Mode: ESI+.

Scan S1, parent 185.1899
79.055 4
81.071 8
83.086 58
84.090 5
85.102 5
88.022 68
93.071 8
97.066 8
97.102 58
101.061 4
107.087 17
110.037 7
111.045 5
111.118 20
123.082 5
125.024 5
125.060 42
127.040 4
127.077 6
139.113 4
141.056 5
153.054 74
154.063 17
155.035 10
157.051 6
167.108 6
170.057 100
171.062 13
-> Likely formula C12H24O ([M+H]+, ion C12H25O+). Much of the strong signal is not assigned to this ion. Eluted at 0.2 min.

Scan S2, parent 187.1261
81.071 5
83.082 4
83.087 23
88.022 100 C3H6NS+ (C6H13N lost)
95.086 5 C7H11+ (C2H8N2S lost)
141.092 6
187.126 41 precursor
-> Tentatively 3-cyclohexyl-1,1-dimethylthiourea, CN(C)C(=S)NC1CCCCC1 (C9H18N2S, [M+H]+). Estimated probability 0.64. Eluted at 0.4 min.
Candidates for C9H18N2S [M+H]+, with the chance of each: 3-cyclohexyl-1,1-dimethylthiourea, CN(C)C(=S)NC1CCCCC1: 0.64 | not listed: 0.36

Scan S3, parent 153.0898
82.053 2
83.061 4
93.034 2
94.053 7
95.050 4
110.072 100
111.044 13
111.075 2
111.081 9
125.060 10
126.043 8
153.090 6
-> Likely formula C9H12O2 ([M+H]+, ion C9H13O2+). Eluted at 0.4 min.

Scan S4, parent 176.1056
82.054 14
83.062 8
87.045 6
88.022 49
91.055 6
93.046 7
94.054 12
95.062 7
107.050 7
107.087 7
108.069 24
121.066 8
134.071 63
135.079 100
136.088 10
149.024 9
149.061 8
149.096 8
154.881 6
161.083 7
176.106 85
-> Best ion formula, uncertain: C9H15NNaO+. Another ion of the same compound would help confirm this. Eluted at 0.5 min.

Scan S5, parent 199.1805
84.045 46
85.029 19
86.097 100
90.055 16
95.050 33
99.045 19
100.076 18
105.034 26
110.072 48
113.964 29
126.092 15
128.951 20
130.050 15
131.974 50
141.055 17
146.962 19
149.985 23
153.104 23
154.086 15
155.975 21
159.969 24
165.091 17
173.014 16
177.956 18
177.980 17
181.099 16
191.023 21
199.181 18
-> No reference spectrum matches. No confident formula. Small ions: 126.092 C7H12NO+, 100.076 C5H10NO+, 86.097 C5H12N+, 84.045 C4H6NO+. Often a marker: 86.097 (leucine or isoleucine immonium), 84.045 (glutamate or glutamine fragment); isomers are possible. Eluted at 0.5 min.

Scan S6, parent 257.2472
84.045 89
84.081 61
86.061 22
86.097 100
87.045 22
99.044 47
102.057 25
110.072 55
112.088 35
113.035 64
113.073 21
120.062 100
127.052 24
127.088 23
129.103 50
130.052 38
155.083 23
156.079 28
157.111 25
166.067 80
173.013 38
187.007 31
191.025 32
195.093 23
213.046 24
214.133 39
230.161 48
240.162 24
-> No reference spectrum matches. No confident formula. Eluted at 0.5 min.

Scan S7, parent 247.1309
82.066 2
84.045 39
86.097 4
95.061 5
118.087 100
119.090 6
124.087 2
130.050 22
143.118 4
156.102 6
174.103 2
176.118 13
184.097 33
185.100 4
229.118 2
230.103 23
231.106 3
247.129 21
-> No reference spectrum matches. No confident formula. Small ions: 130.050 C5H8NO3+, 118.087 C5H12NO2+, 95.061 C5H7N2+, 84.045 C4H6NO+. Often a marker: 84.045 (glutamate or glutamine fragment); isomers are possible. Eluted at 0.5 min.

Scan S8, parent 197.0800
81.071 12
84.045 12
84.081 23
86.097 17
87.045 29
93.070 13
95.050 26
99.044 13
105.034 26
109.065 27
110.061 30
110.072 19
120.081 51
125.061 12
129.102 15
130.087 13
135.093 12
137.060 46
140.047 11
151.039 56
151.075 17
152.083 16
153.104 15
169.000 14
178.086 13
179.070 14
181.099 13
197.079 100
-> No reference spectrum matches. No confident formula. Precursor loses H2O to 179.070, CH2O2 to 151.075, C2H6O to 151.039, C2H4O2 to 137.060. Small ions: 120.081 C8H10N+, 109.065 C7H9O+, 99.044 C5H7O2+, 95.050 C6H7O+, 93.070 C7H9+, 87.045 C4H7O2+, 81.071 C6H9+. Often a marker: 120.081 (phenylalanine immonium); isomers are possible. Eluted at 0.5 min.

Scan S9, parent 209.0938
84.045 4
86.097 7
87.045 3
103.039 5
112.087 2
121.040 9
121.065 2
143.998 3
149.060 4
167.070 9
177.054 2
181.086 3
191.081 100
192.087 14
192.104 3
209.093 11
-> Reads as calcium adduct ion (CaC7H18N2ONa+). Estimated probability 0.62. Eluted at 0.5 min.

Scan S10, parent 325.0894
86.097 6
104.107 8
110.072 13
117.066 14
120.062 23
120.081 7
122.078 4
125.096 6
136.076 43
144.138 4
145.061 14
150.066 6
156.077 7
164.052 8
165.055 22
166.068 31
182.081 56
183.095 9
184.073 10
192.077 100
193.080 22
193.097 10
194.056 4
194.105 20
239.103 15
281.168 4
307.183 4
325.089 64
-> Best ion formula, uncertain: C13H18NaO8+. A better scan would help confirm this. Eluted at 0.6 min.

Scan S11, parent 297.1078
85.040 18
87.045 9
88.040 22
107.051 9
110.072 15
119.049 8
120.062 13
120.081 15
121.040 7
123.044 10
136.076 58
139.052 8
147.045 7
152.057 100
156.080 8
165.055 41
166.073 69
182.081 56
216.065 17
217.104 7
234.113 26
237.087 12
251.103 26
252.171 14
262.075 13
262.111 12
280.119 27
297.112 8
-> Composition C13H17N2O6+; not identified further. Eluted at 0.6 min.

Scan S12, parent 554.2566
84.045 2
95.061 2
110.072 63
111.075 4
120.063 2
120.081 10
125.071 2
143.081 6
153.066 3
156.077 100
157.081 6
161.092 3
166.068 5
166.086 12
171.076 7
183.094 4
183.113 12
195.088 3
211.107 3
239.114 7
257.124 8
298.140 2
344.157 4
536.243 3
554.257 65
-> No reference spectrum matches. Formula candidates: C29H34F2N5O4+ (90% of fragment height). Small ions: 171.076 C7H11N2O3+, 156.077 C6H10N3O2+, 143.081 C6H11N2O2+, 120.081 C8H10N+. Eluted at 0.6 min.

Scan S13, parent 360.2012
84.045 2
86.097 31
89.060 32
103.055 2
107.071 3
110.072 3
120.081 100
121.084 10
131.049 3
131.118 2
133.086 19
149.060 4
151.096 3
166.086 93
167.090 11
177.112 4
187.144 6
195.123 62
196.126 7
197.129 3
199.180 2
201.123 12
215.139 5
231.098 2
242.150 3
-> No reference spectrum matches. No confident formula. Small ions: 120.081 C8H10N+, 89.060 C4H9O2+, 86.097 C5H12N+. Often a marker: 120.081 (phenylalanine immonium), 89.060 (polyethylene glycol unit), 86.097 (leucine or isoleucine immonium); isomers are possible. Eluted at 0.6 min.

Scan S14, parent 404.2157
84.045 37 C4H6NO+
86.097 93 C5H12N+
102.056 11
110.072 56 C5H8N3+
113.071 19 C5H9N2O+
115.087 30 C5H11N2O+
116.072 10
120.064 27
130.052 15
138.093 9
143.118 14 C7H15N2O+
155.120 9
159.076 77 C6H11N2O3+
166.068 48
173.131 9
176.103 47 C6H14N3O3+
183.097 43
183.115 100
189.123 13 C8H17N2O3+
201.123 14 C9H17N2O3+
211.108 68 C10H15N2O3+
229.119 13 C10H17N2O4+
239.115 15 C10H15N4O3+
258.145 65 C11H20N3O4+
259.152 11
275.171 22 C11H23N4O4+
369.176 17 C16H25N4O6+ (H2O + NH3 lost)
386.208 10
-> Best ion formula, uncertain: C16H30N5O7+. Estimated probability 0.90. Eluted at 0.6 min.

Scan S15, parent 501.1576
84.046 2
86.098 1
110.073 2
115.088 1
116.072 2
120.062 3
129.104 1
143.119 1
156.078 1
159.094 2
166.067 7
173.094 1
183.094 7
185.045 1
187.073 1
206.055 4 C9H11NaO4+•
207.065 2 C11H11O4+
253.069 2 C10H14NaO6+
317.049 1
317.084 18 C11H18NaO9+
318.087 3
341.089 1
369.118 2
370.122 1
501.158 100 precursor
-> Likely formula C20H30O13 ([M+Na]+, ion C20H30NaO13+). A better scan would help confirm this. Estimated probability 0.90. Eluted at 0.7 min.

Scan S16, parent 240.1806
81.071 3
86.097 6
87.045 9 C4H7O2+
89.060 40 C4H9O2+
95.049 4
99.044 3
103.039 28 C4H7O3+
107.071 5 C4H11O3+ (piece *OCCOCCO)
110.072 6
120.062 5
120.081 6
121.050 3
129.103 3
133.086 26
134.090 3
135.081 3
151.096 5 C6H15O4+ (piece *OCCOCCOCCO)
156.077 3
164.107 3
165.076 4
171.010 4
175.097 10
177.076 4
177.112 5
181.048 3
195.123 100 C8H19O5+ (C2H7N lost)
196.126 9
223.107 5
-> [M+NH4]+ of C10H22O5, probably 3,6,9,12-Tetraoxatetradecan-1-ol, CCOCCOCCOCCOCCO. A better scan would help confirm this. Estimated probability 0.72. Eluted at 0.7 min.
Candidates for C10H22O5 [M+NH4]+, with the chance of each: 3,6,9,12-Tetraoxatetradecan-1-ol, CCOCCOCCOCCOCCO: 0.72 | not listed: 0.28

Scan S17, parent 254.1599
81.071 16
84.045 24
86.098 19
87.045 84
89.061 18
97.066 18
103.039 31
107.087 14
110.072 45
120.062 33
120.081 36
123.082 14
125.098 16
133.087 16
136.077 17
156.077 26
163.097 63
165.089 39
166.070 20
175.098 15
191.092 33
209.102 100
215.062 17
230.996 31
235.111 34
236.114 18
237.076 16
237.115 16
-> Composition C10H24NO6+; not identified further. A better scan would help confirm this. Eluted at 0.7 min.

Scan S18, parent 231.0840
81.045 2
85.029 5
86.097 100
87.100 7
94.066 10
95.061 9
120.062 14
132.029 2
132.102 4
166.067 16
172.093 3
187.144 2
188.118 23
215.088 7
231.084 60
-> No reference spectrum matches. No confident formula. Small ions: 95.061 C5H7N2+, 94.066 C6H8N+. Eluted at 0.7 min.

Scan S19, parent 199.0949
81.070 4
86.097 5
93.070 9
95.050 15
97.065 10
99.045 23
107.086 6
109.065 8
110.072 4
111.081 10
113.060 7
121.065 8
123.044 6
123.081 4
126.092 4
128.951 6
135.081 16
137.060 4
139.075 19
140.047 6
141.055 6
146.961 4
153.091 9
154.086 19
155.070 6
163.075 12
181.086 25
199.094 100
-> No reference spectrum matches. No confident formula. Precursor loses H2O to 181.086. Small ions: 141.055 C7H9O3+, 135.081 C9H11O+, 126.092 C7H12NO+, 123.081 C8H11O+, 123.044 C7H7O2+, 121.065 C8H9O+, 113.060 C6H9O2+, 111.081 C7H11O+, 109.065 C7H9O+. Eluted at 0.7 min.

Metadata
Species named by the depositors: Homo sapiens
Instrument: Q Exactive
Preparation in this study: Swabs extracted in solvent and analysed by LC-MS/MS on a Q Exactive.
Study design: Swabs were taken from the skin of three volunteers and from surfaces of a car to map the chemistry of human habitats. The design compares body sites and car surfaces, with blanks as controls.
Area: driver
Material: car surface swab
Study: MS Group 3 through 3
Keywords: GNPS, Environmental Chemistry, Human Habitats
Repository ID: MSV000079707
